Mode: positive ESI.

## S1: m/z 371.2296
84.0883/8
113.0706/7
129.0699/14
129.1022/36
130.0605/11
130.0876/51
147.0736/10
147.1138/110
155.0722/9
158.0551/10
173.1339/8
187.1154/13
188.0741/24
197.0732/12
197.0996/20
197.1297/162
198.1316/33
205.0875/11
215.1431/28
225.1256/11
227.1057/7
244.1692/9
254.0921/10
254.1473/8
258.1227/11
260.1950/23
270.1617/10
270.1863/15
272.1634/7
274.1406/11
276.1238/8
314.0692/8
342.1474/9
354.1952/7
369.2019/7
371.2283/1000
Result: Ion formula probably C17H31N4O5+. This scan alone may not settle the call. RT = 57 s

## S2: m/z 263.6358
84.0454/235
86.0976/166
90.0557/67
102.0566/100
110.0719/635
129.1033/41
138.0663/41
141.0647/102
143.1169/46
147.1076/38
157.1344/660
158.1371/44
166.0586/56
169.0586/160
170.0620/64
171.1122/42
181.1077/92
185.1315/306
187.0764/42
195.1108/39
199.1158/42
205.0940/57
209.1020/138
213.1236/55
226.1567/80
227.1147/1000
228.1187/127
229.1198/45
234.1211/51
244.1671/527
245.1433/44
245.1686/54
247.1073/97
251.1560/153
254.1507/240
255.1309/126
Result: No annotation. RT = 53 s

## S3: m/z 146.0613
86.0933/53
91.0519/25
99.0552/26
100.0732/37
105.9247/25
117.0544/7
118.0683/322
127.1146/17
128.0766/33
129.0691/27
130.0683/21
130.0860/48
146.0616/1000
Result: Ion formula probably C9H8NO+. This scan alone may not settle the call. RT = 60 s

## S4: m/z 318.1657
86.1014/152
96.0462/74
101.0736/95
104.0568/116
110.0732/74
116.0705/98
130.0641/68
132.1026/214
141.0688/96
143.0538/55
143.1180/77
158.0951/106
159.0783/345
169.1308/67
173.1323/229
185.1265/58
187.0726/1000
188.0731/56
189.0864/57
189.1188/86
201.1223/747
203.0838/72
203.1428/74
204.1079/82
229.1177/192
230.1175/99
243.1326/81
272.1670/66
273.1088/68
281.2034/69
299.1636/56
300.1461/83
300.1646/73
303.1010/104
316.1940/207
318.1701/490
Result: Ion C13H24N3O6+, likely [M+H]+ of C13H23N3O6; structure open. This scan alone may not settle the call. RT = 55 s

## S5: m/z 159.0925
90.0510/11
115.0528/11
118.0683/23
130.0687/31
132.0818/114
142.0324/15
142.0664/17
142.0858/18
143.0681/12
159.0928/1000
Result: Mass differences fit NH3 to 142.0664, HCN to 132.0818. Ion C10H11N2+, likely [M+H]+ of C10H10N2; structure open. This scan alone may not settle the call. RT = 66 s.
Candidates for C10H10N2 [M+H]+, with the chance of each: 1,2,3,4-tetrahydropyrrolo[2,3-b]indole, c1ccc2c3c([nH]c2c1)NCC3 (23%); 4-(1H-pyridin-4-ylidene)-1H-pyridine, C1=CC(=C2C=CNC=C2)C=CN1 (6%); 3-(aziridin-2-yl)-1H-indole, c1ccc2c(C3CN3)c[nH]c2c1 (4%); 1,2,3,4-tetrahydropyrrolo[3,4-b]indole, c1ccc2c3c([nH]c2c1)CNC3 (4%); 2-(1H-indol-3-yl)ethanimine, N=CCc1c[nH]c2ccccc12 (3%); none of these (60%)

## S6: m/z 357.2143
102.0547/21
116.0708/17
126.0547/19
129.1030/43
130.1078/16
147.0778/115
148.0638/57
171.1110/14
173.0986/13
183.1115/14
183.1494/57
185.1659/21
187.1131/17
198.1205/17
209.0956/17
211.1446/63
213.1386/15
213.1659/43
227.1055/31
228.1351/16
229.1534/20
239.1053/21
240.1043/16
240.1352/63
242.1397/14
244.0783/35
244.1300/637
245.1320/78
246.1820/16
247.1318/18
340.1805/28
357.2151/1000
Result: Fragment formulas: 240.1352 C11H18N3O3+, 211.1446 C11H19N2O2+, 183.1494 C10H19N2O+, 147.0778 C5H11N2O3+, 129.1030 C6H13N2O+. [M+H]+ of C16H28N4O5; a weak lead is Ile-Pro-Gln, CCC(C)C(N)C(=O)N1CCCC1C(=O)NC(CCC(N)=O)C(=O)O or something close to it. RT = 54 s.
Candidates for C16H28N4O5 [M+H]+, with the chance of each: Ile-Pro-Gln, CCC(C)C(N)C(=O)N1CCCC1C(=O)NC(CCC(N)=O)C(=O)O (26%); Leu-Pro-Gln, CC(C)CC(N)C(=O)N1CCCC1C(=O)NC(CCC(N)=O)C(=O)O (15%); none of these (59%)

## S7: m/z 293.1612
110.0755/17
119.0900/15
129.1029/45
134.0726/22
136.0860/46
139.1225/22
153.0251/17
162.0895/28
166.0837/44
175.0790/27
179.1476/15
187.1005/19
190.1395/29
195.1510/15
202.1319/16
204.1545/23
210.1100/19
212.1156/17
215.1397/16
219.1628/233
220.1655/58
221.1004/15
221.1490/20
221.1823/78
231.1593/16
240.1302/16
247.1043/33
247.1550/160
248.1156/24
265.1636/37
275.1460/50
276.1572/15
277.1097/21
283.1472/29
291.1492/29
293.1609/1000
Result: Mass differences fit CH2O2 to 247.1550, C2H2O3 to 219.1628. Ion formula probably C14H21N4O3+. This scan alone may not settle the call. RT = 69 s

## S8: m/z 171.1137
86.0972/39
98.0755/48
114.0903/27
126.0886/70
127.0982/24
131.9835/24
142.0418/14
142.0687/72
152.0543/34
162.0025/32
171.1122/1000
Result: Assigned ions: 114.0903 C6H12NO+, 86.0972 C5H12N+. Ion formula probably C8H15N2O2+. Possibly formed in the source. RT = 71 s

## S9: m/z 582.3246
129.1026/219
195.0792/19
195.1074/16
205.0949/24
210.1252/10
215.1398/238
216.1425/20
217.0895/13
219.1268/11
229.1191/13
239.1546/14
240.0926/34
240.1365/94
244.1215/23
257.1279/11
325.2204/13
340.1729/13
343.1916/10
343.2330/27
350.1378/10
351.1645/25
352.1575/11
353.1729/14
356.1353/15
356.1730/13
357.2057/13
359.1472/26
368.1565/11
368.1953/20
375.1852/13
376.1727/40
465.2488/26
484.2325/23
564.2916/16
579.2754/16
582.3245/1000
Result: Ion C26H44N7O8+, likely [M+H]+ of C26H43N7O8; structure open. RT = 60 s.
Candidates for C26H43N7O8 [M+H]+, with the chance of each: CC(C)C(NC(=O)C1CCCN1C(=O)C(CCCCN)NC(=O)C(CCC(N)=O)NC(=O)C1CCC(=O)N1)C(=O)O (in silico) (15%); none of these (85%)

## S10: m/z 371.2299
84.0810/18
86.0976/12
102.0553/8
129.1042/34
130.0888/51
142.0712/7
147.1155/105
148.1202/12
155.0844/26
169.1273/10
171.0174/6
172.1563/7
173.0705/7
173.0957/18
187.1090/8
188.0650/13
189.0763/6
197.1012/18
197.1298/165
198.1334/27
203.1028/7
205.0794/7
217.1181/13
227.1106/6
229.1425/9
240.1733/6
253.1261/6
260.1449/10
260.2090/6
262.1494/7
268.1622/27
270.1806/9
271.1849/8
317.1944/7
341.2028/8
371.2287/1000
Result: Ion C17H31N4O5+, likely [M+H]+ of C17H30N4O5; structure open. This scan alone may not settle the call. RT = 56 s.
Candidates for C17H30N4O5 [M+H]+, with the chance of each: Pyroglutamylisoleucyllysine, CCC(C)C(NC(=O)C1CCC(=O)N1)C(=O)NC(CCCCN)C(=O)O (10%); PyroGlu-Leu-Lys, CC(C)CC(NC(=O)C1CCC(=O)N1)C(=O)NC(CCCCN)C(=O)O (9%); none of these (81%)

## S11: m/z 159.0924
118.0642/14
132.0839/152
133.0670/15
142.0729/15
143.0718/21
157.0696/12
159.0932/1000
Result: Ion C10H11N2+, likely [M+H]+ of C10H10N2; structure open. RT = 70 s

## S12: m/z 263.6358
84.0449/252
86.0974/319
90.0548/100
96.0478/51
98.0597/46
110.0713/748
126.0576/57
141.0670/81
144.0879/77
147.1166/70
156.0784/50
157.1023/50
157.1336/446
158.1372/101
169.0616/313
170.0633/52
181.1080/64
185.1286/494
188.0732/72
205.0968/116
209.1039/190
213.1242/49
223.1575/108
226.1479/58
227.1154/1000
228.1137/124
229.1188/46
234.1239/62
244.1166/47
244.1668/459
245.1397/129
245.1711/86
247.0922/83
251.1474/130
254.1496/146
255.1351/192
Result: Unassigned. RT = 55 s

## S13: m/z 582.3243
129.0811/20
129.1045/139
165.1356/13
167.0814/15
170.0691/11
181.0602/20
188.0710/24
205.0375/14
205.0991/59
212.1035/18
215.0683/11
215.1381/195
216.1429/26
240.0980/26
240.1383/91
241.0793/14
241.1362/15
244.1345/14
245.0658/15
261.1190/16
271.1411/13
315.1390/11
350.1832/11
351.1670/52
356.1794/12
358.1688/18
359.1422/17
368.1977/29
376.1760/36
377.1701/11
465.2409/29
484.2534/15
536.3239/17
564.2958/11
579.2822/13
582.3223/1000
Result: Ion C26H44N7O8+, likely [M+H]+ of C26H43N7O8; structure open. This scan alone may not settle the call. RT = 64 s.
Candidates for C26H43N7O8 [M+H]+, with the chance of each: CC(C)C(NC(=O)C1CCCN1C(=O)C(CCCCN)NC(=O)C(CCC(N)=O)NC(=O)C1CCC(=O)N1)C(=O)O (in silico) (11%); none of these (89%)

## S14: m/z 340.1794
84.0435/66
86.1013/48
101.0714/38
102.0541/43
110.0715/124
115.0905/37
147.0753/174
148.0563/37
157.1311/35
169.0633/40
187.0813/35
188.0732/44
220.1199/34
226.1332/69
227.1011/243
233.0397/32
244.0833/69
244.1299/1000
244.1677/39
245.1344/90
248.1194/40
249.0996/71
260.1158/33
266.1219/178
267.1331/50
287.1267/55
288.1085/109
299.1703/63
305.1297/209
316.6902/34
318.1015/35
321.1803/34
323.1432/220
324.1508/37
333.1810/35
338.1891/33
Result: [M+H]+ of C18H21N5O2; a weak lead is Alogliptin, Cn1c(=O)cc(N2CCCC(N)C2)n(Cc2ccccc2C#N)c1=O or something close to it. This scan alone may not settle the call. RT = 68 s.
Candidates for C18H21N5O2 [M+H]+, with the chance of each: Alogliptin, Cn1c(=O)cc(N2CCCC(N)C2)n(Cc2ccccc2C#N)c1=O (31%); none of these (69%)

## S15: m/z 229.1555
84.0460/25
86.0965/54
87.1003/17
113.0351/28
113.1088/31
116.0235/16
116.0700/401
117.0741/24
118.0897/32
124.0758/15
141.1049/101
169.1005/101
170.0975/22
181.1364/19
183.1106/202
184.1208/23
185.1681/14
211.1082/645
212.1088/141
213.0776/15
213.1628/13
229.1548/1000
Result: Composition C11H21N2O3+; not identified further. This scan alone may not settle the call. RT = 58 s

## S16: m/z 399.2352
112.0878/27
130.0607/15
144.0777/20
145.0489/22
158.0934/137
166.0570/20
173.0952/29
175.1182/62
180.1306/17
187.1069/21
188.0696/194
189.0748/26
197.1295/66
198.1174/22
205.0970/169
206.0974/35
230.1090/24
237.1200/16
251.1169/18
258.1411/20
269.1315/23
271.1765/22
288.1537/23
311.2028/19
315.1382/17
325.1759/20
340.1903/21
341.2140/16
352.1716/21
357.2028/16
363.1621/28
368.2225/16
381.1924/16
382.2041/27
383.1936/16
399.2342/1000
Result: Ion formula probably C17H31N6O5+. This spectrum alone may not be enough to confirm it. RT = 68 s

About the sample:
Organism: Staphylococcus epidermidis
Mass spectrometer: maXis
Preparation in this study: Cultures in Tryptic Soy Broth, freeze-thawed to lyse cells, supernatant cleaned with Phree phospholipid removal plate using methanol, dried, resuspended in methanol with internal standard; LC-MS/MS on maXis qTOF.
Material: bacterial culture supernatant extract
Setting: healthy human skin isolate
Medium: Tryptic Soy Broth
Extract: methanol
Data set: Staphylococcus healthy skin isolates
